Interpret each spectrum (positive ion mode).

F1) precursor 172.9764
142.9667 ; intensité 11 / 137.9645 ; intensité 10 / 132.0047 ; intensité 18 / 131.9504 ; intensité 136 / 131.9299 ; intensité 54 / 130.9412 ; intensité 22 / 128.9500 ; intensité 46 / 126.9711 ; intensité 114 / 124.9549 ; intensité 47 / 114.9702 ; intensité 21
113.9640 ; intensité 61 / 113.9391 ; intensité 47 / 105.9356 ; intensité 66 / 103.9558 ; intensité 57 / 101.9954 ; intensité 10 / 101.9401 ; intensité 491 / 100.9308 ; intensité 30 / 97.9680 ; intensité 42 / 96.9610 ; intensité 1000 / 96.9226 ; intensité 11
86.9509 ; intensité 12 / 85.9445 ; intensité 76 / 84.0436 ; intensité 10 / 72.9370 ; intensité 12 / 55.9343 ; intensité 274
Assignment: Likely inorganic or metal-containing ion. Elutes at 0.9 min.

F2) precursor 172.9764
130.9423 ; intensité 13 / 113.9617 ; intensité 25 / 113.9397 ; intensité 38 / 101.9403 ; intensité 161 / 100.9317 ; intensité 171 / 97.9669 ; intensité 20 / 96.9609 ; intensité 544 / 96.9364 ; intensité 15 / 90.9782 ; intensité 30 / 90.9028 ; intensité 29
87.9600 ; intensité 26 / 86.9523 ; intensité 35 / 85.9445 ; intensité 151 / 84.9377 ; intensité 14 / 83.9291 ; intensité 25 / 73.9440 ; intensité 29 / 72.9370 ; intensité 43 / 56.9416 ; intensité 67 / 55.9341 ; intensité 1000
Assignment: Likely inorganic or metal-containing ion. Elutes at 0.9 min.

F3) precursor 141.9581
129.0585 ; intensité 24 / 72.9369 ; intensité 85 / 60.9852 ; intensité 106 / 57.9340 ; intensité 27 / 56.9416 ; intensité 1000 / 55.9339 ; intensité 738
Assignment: Likely inorganic or metal-containing ion. Elutes at 0.9 min.

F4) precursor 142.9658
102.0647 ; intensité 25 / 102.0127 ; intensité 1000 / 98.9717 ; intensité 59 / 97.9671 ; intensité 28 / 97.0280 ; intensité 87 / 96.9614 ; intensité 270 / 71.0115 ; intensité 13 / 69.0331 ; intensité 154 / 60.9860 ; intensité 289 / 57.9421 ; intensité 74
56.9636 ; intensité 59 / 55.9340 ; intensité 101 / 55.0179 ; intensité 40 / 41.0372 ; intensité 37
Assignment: Ion formula probably C3H5Cl2O2+. Much of the strong signal is not assigned to this ion. Elutes at 0.9 min.

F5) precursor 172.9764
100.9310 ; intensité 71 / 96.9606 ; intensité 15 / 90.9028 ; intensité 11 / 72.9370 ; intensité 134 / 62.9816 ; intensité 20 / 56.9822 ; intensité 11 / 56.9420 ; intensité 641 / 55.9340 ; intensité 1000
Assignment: Likely inorganic or metal-containing ion. Elutes at 0.9 min.

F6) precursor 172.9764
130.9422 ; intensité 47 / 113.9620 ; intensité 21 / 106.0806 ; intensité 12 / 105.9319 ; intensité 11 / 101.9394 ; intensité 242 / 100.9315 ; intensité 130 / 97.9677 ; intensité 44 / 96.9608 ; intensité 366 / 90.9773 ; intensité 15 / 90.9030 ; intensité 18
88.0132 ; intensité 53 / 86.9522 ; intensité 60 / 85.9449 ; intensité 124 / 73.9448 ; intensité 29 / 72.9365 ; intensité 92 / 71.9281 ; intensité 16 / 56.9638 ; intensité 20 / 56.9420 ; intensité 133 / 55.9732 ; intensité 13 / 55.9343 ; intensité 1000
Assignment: Likely inorganic or metal-containing ion. Elutes at 1.0 min.

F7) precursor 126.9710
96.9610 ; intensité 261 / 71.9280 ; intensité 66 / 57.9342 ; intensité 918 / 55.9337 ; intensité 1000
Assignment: Likely inorganic or metal-containing ion. Elutes at 1.0 min.

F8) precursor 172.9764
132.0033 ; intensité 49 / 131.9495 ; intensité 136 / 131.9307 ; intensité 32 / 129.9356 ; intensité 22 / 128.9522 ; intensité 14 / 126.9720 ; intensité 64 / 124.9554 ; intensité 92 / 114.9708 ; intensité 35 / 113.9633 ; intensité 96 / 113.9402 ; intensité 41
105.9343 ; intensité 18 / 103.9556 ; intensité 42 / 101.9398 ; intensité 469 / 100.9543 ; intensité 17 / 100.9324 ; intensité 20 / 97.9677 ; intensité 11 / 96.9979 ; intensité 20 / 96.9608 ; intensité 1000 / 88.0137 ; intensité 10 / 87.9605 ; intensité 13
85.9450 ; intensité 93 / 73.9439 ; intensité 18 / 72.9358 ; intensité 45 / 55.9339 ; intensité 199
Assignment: Likely inorganic or metal-containing ion. Elutes at 1.0 min.

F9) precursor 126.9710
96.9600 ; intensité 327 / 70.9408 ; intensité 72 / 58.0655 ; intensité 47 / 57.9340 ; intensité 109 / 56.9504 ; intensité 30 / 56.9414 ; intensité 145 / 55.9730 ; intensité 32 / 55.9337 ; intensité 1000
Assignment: Likely inorganic or metal-containing ion. Elutes at 0.9 min.

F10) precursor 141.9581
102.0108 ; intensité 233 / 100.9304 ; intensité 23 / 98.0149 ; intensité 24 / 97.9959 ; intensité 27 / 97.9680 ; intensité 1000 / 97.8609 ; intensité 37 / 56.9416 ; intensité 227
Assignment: Likely inorganic or metal-containing ion. Elutes at 1.0 min.

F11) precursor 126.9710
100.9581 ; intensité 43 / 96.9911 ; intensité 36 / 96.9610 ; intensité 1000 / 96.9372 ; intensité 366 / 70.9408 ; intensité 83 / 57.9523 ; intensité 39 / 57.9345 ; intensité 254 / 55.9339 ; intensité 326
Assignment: Likely inorganic or metal-containing ion. Elutes at 0.9 min.

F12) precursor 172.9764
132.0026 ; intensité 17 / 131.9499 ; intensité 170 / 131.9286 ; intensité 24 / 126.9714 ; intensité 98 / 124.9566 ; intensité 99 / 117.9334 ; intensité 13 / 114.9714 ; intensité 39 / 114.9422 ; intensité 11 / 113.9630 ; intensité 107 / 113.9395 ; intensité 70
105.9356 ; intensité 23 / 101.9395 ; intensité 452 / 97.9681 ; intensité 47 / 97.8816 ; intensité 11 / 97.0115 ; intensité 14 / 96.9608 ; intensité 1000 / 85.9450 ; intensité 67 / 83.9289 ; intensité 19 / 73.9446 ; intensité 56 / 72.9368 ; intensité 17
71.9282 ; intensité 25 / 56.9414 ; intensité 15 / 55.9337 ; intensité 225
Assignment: Likely inorganic or metal-containing ion. Elutes at 0.9 min.

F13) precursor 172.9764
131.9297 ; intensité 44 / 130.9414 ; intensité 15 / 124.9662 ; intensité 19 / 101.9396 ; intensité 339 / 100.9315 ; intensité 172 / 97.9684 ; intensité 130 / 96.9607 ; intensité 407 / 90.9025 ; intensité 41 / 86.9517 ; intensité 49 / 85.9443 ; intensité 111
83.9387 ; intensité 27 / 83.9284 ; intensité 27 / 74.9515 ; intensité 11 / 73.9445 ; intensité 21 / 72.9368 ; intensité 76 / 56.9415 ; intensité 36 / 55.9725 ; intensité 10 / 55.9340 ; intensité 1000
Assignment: Likely inorganic or metal-containing ion. Elutes at 0.9 min.

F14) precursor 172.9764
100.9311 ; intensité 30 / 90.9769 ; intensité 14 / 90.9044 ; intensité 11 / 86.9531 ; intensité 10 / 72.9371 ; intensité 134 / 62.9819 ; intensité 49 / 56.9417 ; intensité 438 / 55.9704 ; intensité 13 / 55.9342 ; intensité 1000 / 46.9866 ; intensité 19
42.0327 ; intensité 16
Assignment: Likely inorganic or metal-containing ion. Elutes at 1.0 min.

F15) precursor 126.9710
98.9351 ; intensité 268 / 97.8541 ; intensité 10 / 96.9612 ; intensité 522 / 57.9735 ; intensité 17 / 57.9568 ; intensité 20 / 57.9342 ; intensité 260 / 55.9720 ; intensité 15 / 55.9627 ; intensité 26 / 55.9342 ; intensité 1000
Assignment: Likely inorganic or metal-containing ion. Elutes at 1.0 min.

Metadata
Organism or sample type: Aspergillus section Flavi
Mass spectrometer: Agilent Quadrupole Time-of-Flight LC/MS
Study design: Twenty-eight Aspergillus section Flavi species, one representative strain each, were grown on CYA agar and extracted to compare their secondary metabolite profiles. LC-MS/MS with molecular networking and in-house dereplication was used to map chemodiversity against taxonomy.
Time: 7 days
Material: agar culture plugs
Extract: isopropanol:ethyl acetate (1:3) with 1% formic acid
Medium: Czapek yeast agar (CYA)
Project: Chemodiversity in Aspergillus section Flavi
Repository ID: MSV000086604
